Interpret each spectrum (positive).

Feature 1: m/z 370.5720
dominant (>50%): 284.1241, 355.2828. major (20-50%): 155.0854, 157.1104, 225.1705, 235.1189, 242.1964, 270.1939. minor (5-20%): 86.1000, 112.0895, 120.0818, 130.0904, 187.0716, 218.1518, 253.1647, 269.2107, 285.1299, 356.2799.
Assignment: Small ions: 155.0854 C12H11+. Formula: undetermined. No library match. Observed at 3.6 min.

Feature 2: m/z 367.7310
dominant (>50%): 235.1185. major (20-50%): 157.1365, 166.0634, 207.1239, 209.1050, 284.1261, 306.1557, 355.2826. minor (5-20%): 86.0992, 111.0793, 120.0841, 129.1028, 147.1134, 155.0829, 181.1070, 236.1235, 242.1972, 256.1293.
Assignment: Small ions: 147.1134 C6H15N2O2+, 129.1028 C6H13N2O+. Formula: undetermined. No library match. Observed at 3.6 min.

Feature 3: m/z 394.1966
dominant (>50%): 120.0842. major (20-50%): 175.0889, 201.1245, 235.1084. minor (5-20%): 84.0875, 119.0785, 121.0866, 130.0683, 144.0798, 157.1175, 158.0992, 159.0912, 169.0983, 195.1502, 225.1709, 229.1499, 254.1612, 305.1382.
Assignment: Ion formula probably C19H28N3O6+. A better scan would help confirm this. Observed at 3.6 min.

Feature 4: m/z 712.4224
dominant (>50%): 486.2534 [C16H36N7O10+]. major (20-50%): 284.1245, 397.2084. minor (5-20%): 136.0785, 159.0909 [C10H11N2+], 201.1246, 215.1372, 227.1744, 249.1214, 285.1248 [C16H17N2O3+], 333.1834 [C19H21N6+], 369.2097 [C12H29N6O7+], 432.1801 [C23H28O8+•], 450.1922, 468.2472, 487.2542, 623.3666 [C31H51N4O9+ (loss of C2H7N3O)], 712.4215 [precursor].
Assignment: C33H58N7O10+; most likely C33H57N7O10 as [M+H]+. No structure assigned. A better scan would help confirm this. Observed at 3.7 min.

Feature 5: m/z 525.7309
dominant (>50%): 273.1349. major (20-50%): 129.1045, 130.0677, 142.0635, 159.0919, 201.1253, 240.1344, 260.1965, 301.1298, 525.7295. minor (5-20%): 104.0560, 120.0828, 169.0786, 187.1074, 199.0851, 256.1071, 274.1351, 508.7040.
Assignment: Small ions: 159.0919 C10H11N2+. Formula: undetermined. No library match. Observed at 3.7 min.

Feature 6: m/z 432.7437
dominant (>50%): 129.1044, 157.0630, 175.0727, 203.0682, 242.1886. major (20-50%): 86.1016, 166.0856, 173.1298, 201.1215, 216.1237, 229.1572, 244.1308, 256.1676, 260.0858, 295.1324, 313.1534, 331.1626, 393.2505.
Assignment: Formula: undetermined. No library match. Observed at 3.7 min.

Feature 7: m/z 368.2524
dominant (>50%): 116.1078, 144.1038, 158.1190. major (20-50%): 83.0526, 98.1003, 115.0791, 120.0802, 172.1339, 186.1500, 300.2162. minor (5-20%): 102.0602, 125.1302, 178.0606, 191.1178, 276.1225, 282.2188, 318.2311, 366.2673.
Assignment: Small ions: 172.1339 C9H18NO2+, 120.0802 C8H10N+, 116.1078 C6H14NO+. Formula: undetermined. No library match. Observed at 3.9 min.

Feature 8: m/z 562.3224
dominant (>50%): 120.0825, 167.0835, 173.1292 [C8H17N2O2+], 185.0933, 217.1339 [C13H17N2O+], 245.1282 [C14H17N2O2+], 314.1508 [C17H20N3O3+], 332.1612 [C17H22N3O4+], 415.2530. major (20-50%): 157.0997, 201.1261 [C12H15N3+•], 231.1715 [C11H23N2O3+], 270.1827, 280.1643, 298.1768 [C14H24N3O4+], 333.1633, 417.2490 [C22H33N4O4+], 562.3203 [precursor].
Assignment: C28H44N5O7+; most likely C28H43N5O7 as [M+H]+. No structure assigned. Observed at 3.9 min.
Possible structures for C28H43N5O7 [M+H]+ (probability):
- CCC(C)C(NC(=O)C(CO)NC(=O)C1CCCN1C(=O)C(N)Cc1ccccc1)C(=O)NC(C(=O)O)C(C)C (in silico), p=0.07
- CC(C)CC(NC(=O)C(CO)NC(=O)C1CCCN1C(=O)C(N)Cc1ccccc1)C(=O)NC(C(=O)O)C(C)C (in silico), p=0.05
- other, p=0.88

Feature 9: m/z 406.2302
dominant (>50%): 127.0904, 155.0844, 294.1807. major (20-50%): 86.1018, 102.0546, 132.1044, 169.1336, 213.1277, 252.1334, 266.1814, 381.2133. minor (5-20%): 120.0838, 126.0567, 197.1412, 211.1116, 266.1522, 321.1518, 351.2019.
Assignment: Ion formula probably C19H33N3NaO5+. Another ion of the same compound would help confirm this. Observed at 3.9 min.

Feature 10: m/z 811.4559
dominant (>50%): 811.4525 [precursor]. major (20-50%): 351.2035, 567.2748 [C20H39N8O11+], 680.3610 [C31H50N7O10+]. minor (5-20%): 155.0874, 252.1366, 294.1838, 323.2051 [C11H27N6O5+], 438.2342, 549.2654, 568.2885, 652.3666 [C30H50N7O9+], 662.3526, 681.3723, 682.3674, 793.4421. trace (<5%): 127.0898, 330.1736 [C8H24N7O7+].
Assignment: Ion formula probably C37H63N8O12+. Observed at 3.9 min.

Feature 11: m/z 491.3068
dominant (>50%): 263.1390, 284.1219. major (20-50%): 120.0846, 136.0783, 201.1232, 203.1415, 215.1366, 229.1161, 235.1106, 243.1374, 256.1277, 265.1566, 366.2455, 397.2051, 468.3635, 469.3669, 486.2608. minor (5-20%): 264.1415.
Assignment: Formula: undetermined. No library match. Observed at 3.9 min.

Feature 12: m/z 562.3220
dominant (>50%): 120.0823, 185.0933, 217.1336 [C13H17N2O+], 245.1283 [C14H17N2O2+], 332.1616 [C17H22N3O4+]. major (20-50%): 157.0999, 167.0833, 173.1283 [C8H17N2O2+], 201.1236 [C9H17N2O3+], 223.1075 [C11H15N2O3+], 231.1714 [C11H23N2O3+], 280.1651 [C14H22N3O3+], 298.1746, 314.1500 [C17H20N3O3+], 415.2561 [C19H35N4O6+], 562.3214 [precursor]. minor (5-20%): 86.1001, 417.2460 [C19H35N3O7+•].
Assignment: C28H44N5O7+; most likely C28H43N5O7 as [M+H]+. No structure assigned. Observed at 3.9 min.
Possible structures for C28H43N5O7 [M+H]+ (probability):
- CCC(C)C(NC(=O)C(CO)NC(=O)C1CCCN1C(=O)C(N)Cc1ccccc1)C(=O)NC(C(=O)O)C(C)C (in silico), p=0.07
- CC(C)CC(NC(=O)C(CO)NC(=O)C1CCCN1C(=O)C(N)Cc1ccccc1)C(=O)NC(C(=O)O)C(C)C (in silico), p=0.05
- other, p=0.88

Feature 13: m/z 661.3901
dominant (>50%): 415.2538 [C19H35N4O6+]. major (20-50%): 167.0844, 173.1301, 185.0936, 201.1236 [C9H17N2O3+], 215.1396 [C10H19N2O3+], 219.1504 [C13H19N2O+], 231.1708 [C11H23N2O3+], 247.1440 [C14H19N2O2+], 280.1677, 298.1774 [C14H24N3O4+], 299.1696 [C12H27O8+]. minor (5-20%): 120.0838, 143.1210, 252.1719, 316.1809 [C21H22N3+], 416.2586, 562.3207.
Assignment: C33H53N6O8+; most likely C33H52N6O8 as [M+H]+. No structure assigned. Observed at 4.0 min.
Possible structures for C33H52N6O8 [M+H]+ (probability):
- CC(C)CC(NC(=O)C(CO)NC(=O)C1CCCN1C(=O)C(Cc1ccccc1)NC(=O)C(N)C(C)C)C(=O)NC(C(=O)O)C(C)C (in silico), p=0.12
- other, p=0.88

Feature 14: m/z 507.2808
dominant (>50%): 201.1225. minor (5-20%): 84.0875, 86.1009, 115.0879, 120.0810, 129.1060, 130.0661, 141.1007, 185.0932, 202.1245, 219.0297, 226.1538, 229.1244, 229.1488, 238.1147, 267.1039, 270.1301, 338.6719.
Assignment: The ion is C25H39N4O7+. A better scan would help confirm this. Observed at 4.2 min.

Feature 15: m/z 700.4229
dominant (>50%): 229.1174 [C8H15N5O3+•], 242.1485 [C9H18N6O2+•], 470.2603 [C21H36N5O7+]. major (20-50%): 201.1247, 333.0880, 341.2199, 342.2043 [C17H24N7O+], 359.2320, 584.3390 [C26H46N7O8+]. minor (5-20%): 166.0856 [C9H12NO2+], 230.1271, 245.1320 [C19H17+], 263.1398 [C14H19N2O3+], 318.1328, 350.1147, 376.1933, 698.3847, 700.4258 [precursor].
Assignment: C32H58N7O10+; most likely C32H57N7O10 as [M+H]+. No structure assigned. A better scan would help confirm this. Observed at 4.4 min.

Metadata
Species: Homo sapiens
MS platform: maXis
Clinical group: cystic fibrosis
Method: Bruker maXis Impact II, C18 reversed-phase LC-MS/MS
Extract: ethyl acetate and methanol
Material: sputum
Project: Longitudinal CF Sputum Samples
Accession: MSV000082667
